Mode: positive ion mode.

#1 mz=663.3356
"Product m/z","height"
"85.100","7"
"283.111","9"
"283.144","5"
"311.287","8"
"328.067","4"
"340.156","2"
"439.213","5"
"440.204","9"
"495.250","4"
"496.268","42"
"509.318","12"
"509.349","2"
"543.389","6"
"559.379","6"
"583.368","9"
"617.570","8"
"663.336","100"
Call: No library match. No confident formula. Neutral losses: HPO3 to 583.368. Small ions: 85.100 C6H13+. Retention 11.8 min.

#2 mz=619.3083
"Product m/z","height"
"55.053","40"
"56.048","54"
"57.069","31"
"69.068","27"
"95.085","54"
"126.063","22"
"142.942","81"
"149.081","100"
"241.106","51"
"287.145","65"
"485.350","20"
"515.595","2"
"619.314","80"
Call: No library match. No confident formula. Small ions: 95.085 C7H11+, 57.069 C4H9+, 56.048 C3H6N+. Retention 11.8 min.

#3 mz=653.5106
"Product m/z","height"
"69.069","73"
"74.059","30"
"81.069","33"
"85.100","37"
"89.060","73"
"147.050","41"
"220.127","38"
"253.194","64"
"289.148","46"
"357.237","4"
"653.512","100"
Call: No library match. No confident formula. Small ions: 89.060 C4H9O2+, 85.100 C6H13+, 81.069 C6H9+, 74.059 C3H8NO+. Commonly read as 89.060 (polyethylene glycol unit), though other structures fit. Retention 11.8 min.

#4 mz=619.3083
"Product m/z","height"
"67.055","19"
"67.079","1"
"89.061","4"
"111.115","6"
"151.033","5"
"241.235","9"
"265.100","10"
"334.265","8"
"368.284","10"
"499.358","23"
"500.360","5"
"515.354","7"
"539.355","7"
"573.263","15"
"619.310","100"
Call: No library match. No confident formula. Neutral losses: C2H6O to 573.263. Small ions: 67.055 C5H7+. Retention 11.8 min.

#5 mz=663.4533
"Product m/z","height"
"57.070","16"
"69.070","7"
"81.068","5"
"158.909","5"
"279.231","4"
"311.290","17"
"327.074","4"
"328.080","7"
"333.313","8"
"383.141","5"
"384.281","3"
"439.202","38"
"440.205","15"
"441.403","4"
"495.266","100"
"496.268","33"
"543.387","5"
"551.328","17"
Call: Likely Tris(2,4-di-tert-butylphenyl)phosphate, CC(C)(C)c1ccc(OP(=O)(Oc2ccc(C(C)(C)C)cc2C(C)(C)C)Oc2ccc(C(C)(C)C)cc2C(C)(C)C)c(C(C)(C)C)c1 (C42H63O4P, [M+H]+). Class: Organic phosphoric acids and derivatives. Retention 11.9 min.
Peak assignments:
m/z 57.070 C4H9+ (*C(C)(C)C)
m/z 69.070 C5H9+
m/z 333.313 C23H41O+
m/z 383.141 C22H24O4P+
m/z 439.202 C26H32O4P+
m/z 495.266 C30H40O4P+
m/z 551.328 C34H48O4P+
Chance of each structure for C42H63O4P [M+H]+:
Tris(2,4-di-tert-butylphenyl)phosphate, CC(C)(C)c1ccc(OP(=O)(Oc2ccc(C(C)(C)C)cc2C(C)(C)C)Oc2ccc(C(C)(C)C)cc2C(C)(C)C)c(C(C)(C)C)c1 (78%)
none of these (22%)

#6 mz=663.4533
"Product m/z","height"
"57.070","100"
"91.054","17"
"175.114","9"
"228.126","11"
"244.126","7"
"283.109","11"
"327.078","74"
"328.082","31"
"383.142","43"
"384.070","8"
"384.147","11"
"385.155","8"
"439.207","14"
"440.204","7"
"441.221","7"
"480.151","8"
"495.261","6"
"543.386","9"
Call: Tentatively Tris(2,4-di-tert-butylphenyl)phosphate, CC(C)(C)c1ccc(OP(=O)(Oc2ccc(C(C)(C)C)cc2C(C)(C)C)Oc2ccc(C(C)(C)C)cc2C(C)(C)C)c(C(C)(C)C)c1 (C42H63O4P, [M+H]+). A better scan would help confirm this. Retention 11.9 min.
Peak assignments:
m/z 57.070 C4H9+
m/z 91.054 C7H7+
m/z 385.155 C22H26O4P+
Chance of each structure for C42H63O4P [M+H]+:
Tris(2,4-di-tert-butylphenyl)phosphate, CC(C)(C)c1ccc(OP(=O)(Oc2ccc(C(C)(C)C)cc2C(C)(C)C)Oc2ccc(C(C)(C)C)cc2C(C)(C)C)c(C(C)(C)C)c1 (53%)
none of these (47%)

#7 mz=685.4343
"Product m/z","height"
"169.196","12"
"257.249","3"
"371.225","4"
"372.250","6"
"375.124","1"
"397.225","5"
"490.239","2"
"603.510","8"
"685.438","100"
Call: Composition C42H63NaO4P+; not identified further. Another ion of the same compound would help confirm this. Retention 11.9 min.

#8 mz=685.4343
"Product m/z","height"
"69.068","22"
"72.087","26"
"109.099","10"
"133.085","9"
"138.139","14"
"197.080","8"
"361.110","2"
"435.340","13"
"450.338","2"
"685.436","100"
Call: Tentative composition C42H63NaO4P+. Another ion of the same compound would help confirm this. Retention 11.9 min.

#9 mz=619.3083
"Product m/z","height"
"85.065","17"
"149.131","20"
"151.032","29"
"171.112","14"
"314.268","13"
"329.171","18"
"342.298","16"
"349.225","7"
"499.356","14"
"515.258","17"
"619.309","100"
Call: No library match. No confident formula. Small ions: 149.131 C11H17+, 85.065 C5H9O+. Retention 11.9 min.

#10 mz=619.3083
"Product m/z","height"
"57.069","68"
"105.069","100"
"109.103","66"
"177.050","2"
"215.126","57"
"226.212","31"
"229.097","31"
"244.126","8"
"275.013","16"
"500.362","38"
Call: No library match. No confident formula. Small ions: 105.069 C8H9+, 57.069 C4H9+. Retention 11.9 min.

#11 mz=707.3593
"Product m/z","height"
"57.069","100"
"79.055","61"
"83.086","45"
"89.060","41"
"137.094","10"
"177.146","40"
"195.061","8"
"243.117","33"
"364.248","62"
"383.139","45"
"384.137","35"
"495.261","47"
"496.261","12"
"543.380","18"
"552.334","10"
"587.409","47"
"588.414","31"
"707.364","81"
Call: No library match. No confident formula. Small ions: 89.060 C4H9O2+, 83.086 C6H11+, 79.055 C6H7+, 57.069 C4H9+. Commonly read as 89.060 (polyethylene glycol unit), though other structures fit. Retention 11.9 min.

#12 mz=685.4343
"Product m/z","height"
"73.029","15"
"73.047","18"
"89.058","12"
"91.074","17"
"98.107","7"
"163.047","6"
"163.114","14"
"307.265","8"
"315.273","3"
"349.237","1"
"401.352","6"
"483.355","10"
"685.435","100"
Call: Tentative composition C42H63NaO4P+. Another ion of the same compound would help confirm this. Retention 11.9 min.

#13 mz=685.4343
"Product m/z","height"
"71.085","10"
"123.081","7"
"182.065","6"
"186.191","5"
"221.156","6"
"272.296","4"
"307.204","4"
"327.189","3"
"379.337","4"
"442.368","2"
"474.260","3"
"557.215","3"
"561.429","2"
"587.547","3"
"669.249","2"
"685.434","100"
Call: Composition C42H63NaO4P+; not identified further. Another ion of the same compound would help confirm this. Retention 12.0 min.

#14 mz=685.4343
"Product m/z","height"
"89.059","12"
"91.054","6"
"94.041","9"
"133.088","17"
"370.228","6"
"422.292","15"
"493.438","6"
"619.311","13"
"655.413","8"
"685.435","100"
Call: Tentative composition C42H63NaO4P+. Another ion of the same compound would help confirm this. Retention 12.0 min.

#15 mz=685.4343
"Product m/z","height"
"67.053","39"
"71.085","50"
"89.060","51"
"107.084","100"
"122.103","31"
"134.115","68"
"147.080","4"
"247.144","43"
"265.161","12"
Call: Likely Tris(2,4-di-tert-butylphenyl)phosphate, CC(C)(C)c1ccc(OP(=O)(Oc2ccc(C(C)(C)C)cc2C(C)(C)C)Oc2ccc(C(C)(C)C)cc2C(C)(C)C)c(C(C)(C)C)c1 (C42H63O4P, [M+Na]+). Class: Organic phosphoric acids and derivatives. Another ion of the same compound would help confirm this. Retention 12.0 min.
Peak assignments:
m/z 67.053 C5H7+
m/z 71.085 C5H11+
m/z 107.084 C8H11+

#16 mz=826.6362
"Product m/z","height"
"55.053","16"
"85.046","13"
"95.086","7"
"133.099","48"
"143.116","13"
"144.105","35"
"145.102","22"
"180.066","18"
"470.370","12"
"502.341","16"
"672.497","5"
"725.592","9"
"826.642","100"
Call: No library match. No confident formula. Small ions: 145.102 C11H13+, 55.053 C4H7+. Retention 12.0 min.

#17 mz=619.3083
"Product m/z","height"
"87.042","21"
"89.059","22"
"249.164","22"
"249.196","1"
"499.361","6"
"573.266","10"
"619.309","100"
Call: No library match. No confident formula. Neutral losses: C2H6O to 573.266. Small ions: 89.059 C4H9O2+. Commonly read as 89.059 (polyethylene glycol unit), though other structures fit. Retention 12.0 min.

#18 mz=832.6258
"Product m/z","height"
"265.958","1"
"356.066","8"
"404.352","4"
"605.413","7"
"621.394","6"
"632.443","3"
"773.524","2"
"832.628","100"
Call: Tentative composition C47H87NNaO9+. A better scan would help confirm this. Retention 12.0 min.

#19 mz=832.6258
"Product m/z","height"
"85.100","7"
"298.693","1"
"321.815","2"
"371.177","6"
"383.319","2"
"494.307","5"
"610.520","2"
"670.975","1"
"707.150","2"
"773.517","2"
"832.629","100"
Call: Tentative composition C47H87NNaO9+. A better scan would help confirm this. Retention 12.0 min.

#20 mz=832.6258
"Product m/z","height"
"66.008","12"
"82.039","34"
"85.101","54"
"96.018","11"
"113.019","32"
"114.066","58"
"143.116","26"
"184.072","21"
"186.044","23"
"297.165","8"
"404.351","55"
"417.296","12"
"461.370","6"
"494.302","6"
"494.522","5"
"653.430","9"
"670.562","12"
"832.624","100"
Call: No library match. No confident formula. Small ions: 96.018 C3H2N3O+, 85.101 C6H13+, 82.039 C3H4N3+. Retention 12.0 min.

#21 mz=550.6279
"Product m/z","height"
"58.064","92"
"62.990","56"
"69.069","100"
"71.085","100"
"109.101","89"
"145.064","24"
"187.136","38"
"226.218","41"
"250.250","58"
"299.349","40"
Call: Composition C38H80N+; not identified further. Retention 12.0 min.

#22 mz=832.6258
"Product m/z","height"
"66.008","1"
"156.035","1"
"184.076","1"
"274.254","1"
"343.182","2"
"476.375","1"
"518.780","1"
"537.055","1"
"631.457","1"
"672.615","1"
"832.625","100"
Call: Tentative composition C47H87NNaO9+. A better scan would help confirm this. Retention 12.0 min.

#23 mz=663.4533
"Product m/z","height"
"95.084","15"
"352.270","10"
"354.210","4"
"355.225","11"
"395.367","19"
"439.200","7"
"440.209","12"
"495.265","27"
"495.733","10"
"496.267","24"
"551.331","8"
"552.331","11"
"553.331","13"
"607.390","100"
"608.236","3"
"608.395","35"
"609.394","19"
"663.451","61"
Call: Composition C42H64O4P+; not identified further. A better scan would help confirm this. Retention 12.0 min.
Peak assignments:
m/z 395.367 C29H47+
m/z 439.200 C26H32O4P+
m/z 440.209 C26H33O4P+•
m/z 495.265 C30H40O4P+
m/z 607.390 C38H56O4P+ (C4H8 lost)
m/z 663.451 C42H64O4P+ precursor

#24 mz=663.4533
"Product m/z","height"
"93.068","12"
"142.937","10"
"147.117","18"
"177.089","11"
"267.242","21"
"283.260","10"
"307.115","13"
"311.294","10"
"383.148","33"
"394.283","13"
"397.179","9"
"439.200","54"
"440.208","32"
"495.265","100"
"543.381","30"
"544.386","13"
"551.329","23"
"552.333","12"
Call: Likely formula C42H63O4P ([M+H]+, ion C42H64O4P+). Retention 12.0 min.
Peak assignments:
m/z 439.200 C26H32O4P+
m/z 440.208 C26H33O4P+•
m/z 495.265 C30H40O4P+
m/z 551.329 C34H48O4P+
m/z 552.333 C34H49O4P+•
Chance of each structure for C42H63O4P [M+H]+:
Tris(2,4-di-tert-butylphenyl)phosphate, CC(C)(C)c1ccc(OP(=O)(Oc2ccc(C(C)(C)C)cc2C(C)(C)C)Oc2ccc(C(C)(C)C)cc2C(C)(C)C)c(C(C)(C)C)c1 (15%)
tris(2,3-ditert-butylphenyl) phosphate, CC(C)(C)c1cccc(OP(=O)(Oc2cccc(C(C)(C)C)c2C(C)(C)C)Oc2cccc(C(C)(C)C)c2C(C)(C)C)c1C(C)(C)C (5%)
tris(2,6-ditert-butylphenyl) phosphate, CC(C)(C)c1cccc(C(C)(C)C)c1OP(=O)(Oc1c(C(C)(C)C)cccc1C(C)(C)C)Oc1c(C(C)(C)C)cccc1C(C)(C)C (4%)
none of these (76%)

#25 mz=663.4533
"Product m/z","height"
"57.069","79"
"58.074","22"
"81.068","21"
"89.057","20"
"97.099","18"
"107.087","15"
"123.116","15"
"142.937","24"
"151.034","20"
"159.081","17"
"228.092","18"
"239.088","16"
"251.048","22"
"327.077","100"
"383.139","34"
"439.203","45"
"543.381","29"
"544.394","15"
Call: Likely formula C42H63O4P ([M+H]+, ion C42H64O4P+). Retention 12.0 min.
Peak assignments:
m/z 57.069 C4H9+
m/z 123.116 C9H15+
m/z 228.092 C18H12+•
m/z 327.077 C18H16O4P+
m/z 383.139 C22H24O4P+
m/z 439.203 C26H32O4P+

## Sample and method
Organism: Tunicata
Instrument: 6545 Q-TOF LC/MS
Preparation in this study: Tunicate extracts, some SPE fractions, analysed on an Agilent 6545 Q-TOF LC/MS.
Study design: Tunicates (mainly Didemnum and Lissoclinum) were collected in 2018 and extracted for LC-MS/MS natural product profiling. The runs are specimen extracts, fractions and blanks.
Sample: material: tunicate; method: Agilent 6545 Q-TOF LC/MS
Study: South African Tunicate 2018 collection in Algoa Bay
